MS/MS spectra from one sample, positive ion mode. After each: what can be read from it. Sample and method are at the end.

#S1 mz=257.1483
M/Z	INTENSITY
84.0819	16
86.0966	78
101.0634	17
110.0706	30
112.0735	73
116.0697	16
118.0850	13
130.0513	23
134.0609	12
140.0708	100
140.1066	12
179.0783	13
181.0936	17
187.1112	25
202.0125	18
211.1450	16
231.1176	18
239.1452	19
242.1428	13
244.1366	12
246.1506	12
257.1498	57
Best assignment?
Best ion formula, uncertain: C12H21N2O4+. Eluted at 2.2 min.

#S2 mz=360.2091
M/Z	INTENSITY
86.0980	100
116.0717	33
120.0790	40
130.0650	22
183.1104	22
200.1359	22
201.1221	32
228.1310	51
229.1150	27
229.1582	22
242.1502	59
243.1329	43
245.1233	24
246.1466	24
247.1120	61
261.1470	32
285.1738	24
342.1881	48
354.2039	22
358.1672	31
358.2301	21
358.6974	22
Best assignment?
Fragments with one fitting formula: 130.0650 C9H8N+. Formula: undetermined. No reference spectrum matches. Eluted at 2.2 min.

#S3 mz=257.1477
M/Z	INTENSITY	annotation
86.0976	30
90.0578	10
102.0567	12
112.0749	47	C6H10NO+
116.0701	39	C5H10NO2+
120.0824	13
140.0690	100	C7H10NO2+
143.0927	11
145.1009	15	C11H13+
168.0419	15	C8H8O4+•
175.1185	11
185.1217	13
186.0992	11
199.1068	15	C9H15N2O3+ (C3H6O lost)
205.0467	15
211.1401	44
229.1432	13
233.1742	10
237.7734	11
238.9882	10
239.1434	14
257.1470	68	C12H21N2O4+ precursor
Which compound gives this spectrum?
Best ion formula, uncertain: C12H21N2O4+. A better scan would help confirm this. Confidence 0.81. Eluted at 2.1 min.

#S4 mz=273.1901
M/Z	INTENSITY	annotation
84.0858	4
86.0984	6
87.0567	3
91.0538	3	C7H7+
100.0759	8	C5H10NO+
116.0471	3
125.0711	3	C6H9N2O+
129.1011	5	C6H13N2O+
146.0596	3	C9H8NO+
160.1081	33	C6H14N3O2+
168.1380	13	C10H18NO+
169.1410	3
175.1155	3
199.1077	3	C9H15N2O3+ (C3H10N2 lost)
210.1609	4
213.1556	5
214.1428	33	C11H20NO3+ (CH5N3 lost)
215.1434	6
249.1238	5
256.1580	4
260.1935	4
273.1892	100	C12H25N4O3+ precursor
Annotation?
Likely formula C12H24N4O3 ([M+H]+, ion C12H25N4O3+). Likely class: Carboxylic acids and derivatives. A better scan would help confirm this. Confidence 0.88. Eluted at 2.1 min.
Chance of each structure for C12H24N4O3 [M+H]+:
  CCC(C)C(NC(=O)CCCCNC(=N)N)C(=O)O (in silico): 0.10
  CC(C)CC(NC(=O)CCCCNC(=N)N)C(=O)O (in silico): 0.06
  other: 0.84

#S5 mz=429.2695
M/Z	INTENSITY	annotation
86.0980	17
98.0605	5	C5H8NO+
116.0702	18	C5H10NO2+
129.1067	5
143.0813	4	C6H11N2O2+
167.1553	6
171.1086	5
195.1499	16
200.0976	5
213.1580	8	C11H21N2O2+
214.1219	6	C14H16NO+
215.1403	10	C13H17N3+•
217.1162	16	C9H17N2O4+
229.1526	10	C11H21N2O3+
252.0983	5	C13H16O5+•
300.1525	6	C13H22N3O5+
312.1827	5	C19H24N2O2+•
314.1695	11	C14H24N3O5+
314.2114	8
427.2141	8
427.2538	11
429.2702	100	C20H37N4O6+ precursor
What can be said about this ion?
Composition C20H37N4O6+; not identified further. Likely class: Polypeptides. A better scan would help confirm this. Confidence 0.90. Eluted at 2.2 min.

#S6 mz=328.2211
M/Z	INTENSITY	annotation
86.0983	24
87.1020	7
114.0902	9	C6H12NO+
116.0709	50	C5H10NO2+
120.0816	34
121.0840	6
129.1006	6
136.0748	16	C8H10NO+
159.0989	5
164.0917	5	C6H14NO4+
183.1469	8
185.1612	7
196.1318	39	C11H18NO2+
211.1417	14
213.1168	6
213.1585	37	C11H21N2O2+
214.1588	11	C15H20N+
215.1382	49	C10H19N2O3+
229.1574	13	C14H19N3+•
326.1730	10
326.2063	12
328.2227	100	C16H30N3O4+ precursor
Which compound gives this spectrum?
Best ion formula, uncertain: C16H30N3O4+. Confidence 0.81. Eluted at 2.1 min.
Chance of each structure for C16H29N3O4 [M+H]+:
  Ile-Val-Pro, CCC(C)C(N)C(=O)NC(C(=O)N1CCCC1C(=O)O)C(C)C: 0.15
  Leu-Val-Pro, CC(C)CC(N)C(=O)NC(C(=O)N1CCCC1C(=O)O)C(C)C: 0.12
  Val-Leu-Pro, CC(C)CC(NC(=O)C(N)C(C)C)C(=O)N1CCCC1C(=O)O: 0.05
  Val-Ile-Pro, CCC(C)C(NC(=O)C(N)C(C)C)C(=O)N1CCCC1C(=O)O: 0.05
  other: 0.63

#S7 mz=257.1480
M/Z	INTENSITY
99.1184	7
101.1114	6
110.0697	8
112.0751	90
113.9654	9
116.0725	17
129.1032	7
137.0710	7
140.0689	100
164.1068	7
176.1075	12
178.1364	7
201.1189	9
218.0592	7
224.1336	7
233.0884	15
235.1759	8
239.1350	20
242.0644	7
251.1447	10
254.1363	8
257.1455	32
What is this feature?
Best ion formula, uncertain: C12H21N2O4+. Eluted at 2.1 min.

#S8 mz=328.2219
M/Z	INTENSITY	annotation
86.0964	4	C5H12N+
110.0721	2
116.0716	6
120.0833	2
129.1016	2
136.0765	2
143.1185	2
169.1294	2
170.1336	2
183.1125	2
183.1451	2
197.1269	10	C10H17N2O2+
211.1447	11
212.1451	2
213.1215	3	C10H17N2O3+
215.1383	51	C10H19N2O3+
216.1404	5
229.1536	44	C11H21N2O3+ (C5H9NO lost)
230.1560	9
326.1657	5
326.1997	6
328.2220	100	C16H30N3O4+ precursor
Identity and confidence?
[M+H]+ of C16H29N3O4; a weak lead is CCC(C)C(NC(=O)C1CCCN1C(=O)C(N)C(C)C)C(=O)O or something close to it. Confidence 0.52. Eluted at 2.2 min.
Chance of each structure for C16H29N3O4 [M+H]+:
  Ile-Pro-Val, CCC(C)C(N)C(=O)N1CCCC1C(=O)NC(C(=O)O)C(C)C: 0.28
  Leu-Pro-Val, CC(C)CC(N)C(=O)N1CCCC1C(=O)NC(C(=O)O)C(C)C: 0.14
  Diprotin B, CC(C)CC(NC(=O)C1CCCN1C(=O)C(N)C(C)C)C(=O)O: 0.08
  CCC(C)C(NC(=O)C1CCCN1C(=O)C(N)C(C)C)C(=O)O: 0.06
  other: 0.44

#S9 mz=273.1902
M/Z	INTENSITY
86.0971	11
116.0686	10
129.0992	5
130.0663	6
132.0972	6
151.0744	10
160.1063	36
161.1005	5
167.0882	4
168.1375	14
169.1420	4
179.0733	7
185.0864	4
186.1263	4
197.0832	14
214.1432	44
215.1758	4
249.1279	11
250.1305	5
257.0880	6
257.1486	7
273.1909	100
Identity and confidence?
Composition C12H25N4O3+; not identified further. A better scan would help confirm this. Eluted at 2.2 min.

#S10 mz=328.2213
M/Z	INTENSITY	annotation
86.0966	8	C5H12N+
116.0698	3	C5H10NO2+
132.1015	2
155.1176	1
169.1323	3	C9H17N2O+
183.1094	2
183.1476	5	C10H19N2O+
197.1250	7
211.1137	2
211.1428	10	C11H19N2O2+
212.1480	2
213.1229	1
215.1377	59	C10H19N2O3+
216.1425	6
229.1528	32	C11H21N2O3+ (C5H9NO lost)
230.1568	5
326.1928	3
328.2218	100	C16H30N3O4+ precursor
Identity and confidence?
[M+H]+ of C16H29N3O4; a weak lead is CCC(C)C(NC(=O)C1CCCN1C(=O)C(N)C(C)C)C(=O)O or something close to it. Confidence 0.52. Eluted at 2.2 min.
Chance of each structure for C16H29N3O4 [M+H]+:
  Ile-Pro-Val, CCC(C)C(N)C(=O)N1CCCC1C(=O)NC(C(=O)O)C(C)C: 0.28
  Leu-Pro-Val, CC(C)CC(N)C(=O)N1CCCC1C(=O)NC(C(=O)O)C(C)C: 0.14
  Diprotin B, CC(C)CC(NC(=O)C1CCCN1C(=O)C(N)C(C)C)C(=O)O: 0.08
  CCC(C)C(NC(=O)C1CCCN1C(=O)C(N)C(C)C)C(=O)O: 0.06
  other: 0.44

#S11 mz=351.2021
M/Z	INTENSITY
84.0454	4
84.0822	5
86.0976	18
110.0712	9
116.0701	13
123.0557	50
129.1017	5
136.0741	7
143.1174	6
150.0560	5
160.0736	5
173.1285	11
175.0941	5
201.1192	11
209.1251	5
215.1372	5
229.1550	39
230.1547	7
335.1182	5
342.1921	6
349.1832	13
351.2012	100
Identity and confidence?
Fragments with one fitting formula: 116.0701 C5H10NO2+. Formula: undetermined. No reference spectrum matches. Eluted at 2.1 min.

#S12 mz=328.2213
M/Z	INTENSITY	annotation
86.0969	6	C5H12N+
116.0696	4	C5H10NO2+
120.0781	2
183.1118	3	C9H15N2O2+
183.1476	4	C10H19N2O+
197.1287	3	C10H17N2O2+
211.1420	11	C11H19N2O2+
213.1224	2
213.1568	2
215.1377	73	C10H19N2O3+
216.1411	10
229.1523	20	C11H21N2O3+ (C5H9NO lost)
230.1572	3
326.1657	3
326.2010	3
328.2210	100	C16H30N3O4+ precursor
Best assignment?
[M+H]+ of C16H29N3O4; a weak lead is Ile-Pro-Val, CCC(C)C(N)C(=O)N1CCCC1C(=O)NC(C(=O)O)C(C)C or something close to it. Confidence 0.51. Eluted at 2.2 min.
Chance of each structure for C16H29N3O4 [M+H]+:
  Ile-Pro-Val, CCC(C)C(N)C(=O)N1CCCC1C(=O)NC(C(=O)O)C(C)C: 0.14
  Leu-Pro-Val, CC(C)CC(N)C(=O)N1CCCC1C(=O)NC(C(=O)O)C(C)C: 0.06
  Leu-Val-Pro, CC(C)CC(N)C(=O)NC(C(=O)N1CCCC1C(=O)O)C(C)C: 0.03
  other: 0.77

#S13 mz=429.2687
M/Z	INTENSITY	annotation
84.0459	4
86.0993	8
116.0710	25	C5H10NO2+
120.0807	5	C8H10N+
150.0784	4	C8H10N2O+•
167.1507	4
184.0933	4
187.1086	3	C11H13N3+•
195.1491	13	C11H19N2O+
199.1078	4	C9H15N2O3+
211.1413	5
213.1585	8	C11H21N2O2+
215.1378	7	C10H19N2O3+
217.1166	22	C9H17N2O4+
227.0987	4	C5H15N4O6+
286.2104	11	C14H28N3O3+
314.1720	6
314.2050	16	C15H28N3O4+
412.2456	6
427.2492	8
427.7356	4
429.2697	100	C20H37N4O6+ precursor
Annotation?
Best ion formula, uncertain: C20H37N4O6+. Confidence 0.59. Eluted at 2.2 min.

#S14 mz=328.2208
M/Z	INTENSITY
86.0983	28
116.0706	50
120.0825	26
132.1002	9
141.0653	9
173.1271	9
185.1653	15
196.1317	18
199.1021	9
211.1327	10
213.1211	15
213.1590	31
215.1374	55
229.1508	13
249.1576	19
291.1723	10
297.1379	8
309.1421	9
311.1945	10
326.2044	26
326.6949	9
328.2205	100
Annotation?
Likely formula C16H29N3O4 ([M+H]+, ion C16H30N3O4+). Eluted at 2.1 min.

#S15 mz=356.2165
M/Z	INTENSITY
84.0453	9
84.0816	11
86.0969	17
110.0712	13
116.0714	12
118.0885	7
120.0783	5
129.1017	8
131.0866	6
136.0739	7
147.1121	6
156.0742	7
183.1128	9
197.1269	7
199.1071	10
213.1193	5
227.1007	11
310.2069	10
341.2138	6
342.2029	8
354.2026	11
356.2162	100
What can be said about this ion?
Best ion formula, uncertain: C17H30N3O5+. A better scan would help confirm this. Eluted at 2.1 min.

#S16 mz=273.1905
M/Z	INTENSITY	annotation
82.0677	2
84.0817	2
86.0972	10
100.0756	2	C5H10NO+
116.0705	2	C5H10NO2+
120.0819	2
129.1012	2	C6H13N2O+
132.1015	3	C6H14NO2+
147.1142	2
151.0736	2
160.1072	16	C6H14N3O2+
162.0731	2
168.1359	7
197.0796	2
214.1407	15
215.1439	3
240.1241	6
249.1322	6
256.1241	2
256.1650	3	C12H22N3O3+ (NH3 lost)
257.0923	2
273.1904	100	C12H25N4O3+ precursor
Which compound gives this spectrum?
Likely formula C12H24N4O3 ([M+H]+, ion C12H25N4O3+). Likely class: Carboxylic acids and derivatives. A better scan would help confirm this. Confidence 0.90. Eluted at 2.1 min.
Chance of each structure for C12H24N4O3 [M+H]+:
  CCC(C)C(NC(=O)CCCCNC(=N)N)C(=O)O (in silico): 0.11
  CC(C)CC(NC(=O)CCCCNC(=N)N)C(=O)O (in silico): 0.07
  other: 0.82

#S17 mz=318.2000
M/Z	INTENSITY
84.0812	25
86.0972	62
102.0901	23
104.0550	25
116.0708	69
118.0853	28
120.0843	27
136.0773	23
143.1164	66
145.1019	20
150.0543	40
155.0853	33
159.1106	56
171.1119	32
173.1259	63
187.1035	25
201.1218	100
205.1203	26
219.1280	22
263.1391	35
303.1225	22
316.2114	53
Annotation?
Fragments with one fitting formula: 155.0853 C12H11+, 118.0853 C5H12NO2+, 116.0708 C5H10NO2+, 84.0812 C5H10N+. Tentative formulas, best first: C14H28N3O5+ (score 0.08, explains 51%). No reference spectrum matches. Eluted at 2.2 min.

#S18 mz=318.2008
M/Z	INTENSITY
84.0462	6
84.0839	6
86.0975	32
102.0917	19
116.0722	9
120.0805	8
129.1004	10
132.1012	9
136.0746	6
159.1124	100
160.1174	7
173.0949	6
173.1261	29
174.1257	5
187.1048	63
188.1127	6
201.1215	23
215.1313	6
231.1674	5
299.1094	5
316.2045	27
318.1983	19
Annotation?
Composition C14H28N3O5+; not identified further. A better scan would help confirm this. Eluted at 2.1 min.

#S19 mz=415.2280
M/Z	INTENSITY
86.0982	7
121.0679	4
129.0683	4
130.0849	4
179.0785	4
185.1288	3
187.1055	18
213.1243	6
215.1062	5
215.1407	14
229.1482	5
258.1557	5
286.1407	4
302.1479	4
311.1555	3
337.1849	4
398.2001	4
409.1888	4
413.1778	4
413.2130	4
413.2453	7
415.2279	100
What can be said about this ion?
Losses from the precursor: NH3 to 398.2001. Formula: undetermined. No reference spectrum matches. Eluted at 2.2 min.

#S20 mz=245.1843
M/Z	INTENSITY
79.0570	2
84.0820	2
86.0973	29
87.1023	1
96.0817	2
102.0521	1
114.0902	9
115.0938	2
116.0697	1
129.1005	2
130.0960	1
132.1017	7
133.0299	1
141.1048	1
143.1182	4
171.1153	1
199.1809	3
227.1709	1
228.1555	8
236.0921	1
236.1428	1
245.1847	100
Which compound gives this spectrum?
Best ion formula, uncertain: C12H25N2O3+. A better scan would help confirm this. Eluted at 2.1 min.

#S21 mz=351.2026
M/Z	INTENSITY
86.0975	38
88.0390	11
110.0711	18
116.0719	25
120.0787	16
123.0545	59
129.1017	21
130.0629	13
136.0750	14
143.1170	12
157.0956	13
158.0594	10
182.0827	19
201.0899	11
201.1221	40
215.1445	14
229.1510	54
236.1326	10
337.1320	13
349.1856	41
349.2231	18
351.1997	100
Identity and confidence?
Best ion formula, uncertain: C17H27N4O4+. A better scan would help confirm this. Eluted at 2.1 min.

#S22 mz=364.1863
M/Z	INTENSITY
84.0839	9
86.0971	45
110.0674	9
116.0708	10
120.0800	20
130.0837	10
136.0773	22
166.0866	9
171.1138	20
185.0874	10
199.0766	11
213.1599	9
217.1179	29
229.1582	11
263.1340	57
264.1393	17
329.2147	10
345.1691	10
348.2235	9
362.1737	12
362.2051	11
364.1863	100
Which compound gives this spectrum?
Best ion formula, uncertain: C18H26N3O5+. A better scan would help confirm this. Eluted at 2.2 min.

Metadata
Source: Mus musculus
Mass spectrometer: maXis
Material: feces
Extract: ethanol-water (9:1)
Genotype: Iga knockout
Health: FVB, NASH driven HCC, no IgA
Method: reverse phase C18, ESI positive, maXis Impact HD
Strain: FVB
Treatment: high-fat diet
Time: 5 months
Antibiotics: none
Title: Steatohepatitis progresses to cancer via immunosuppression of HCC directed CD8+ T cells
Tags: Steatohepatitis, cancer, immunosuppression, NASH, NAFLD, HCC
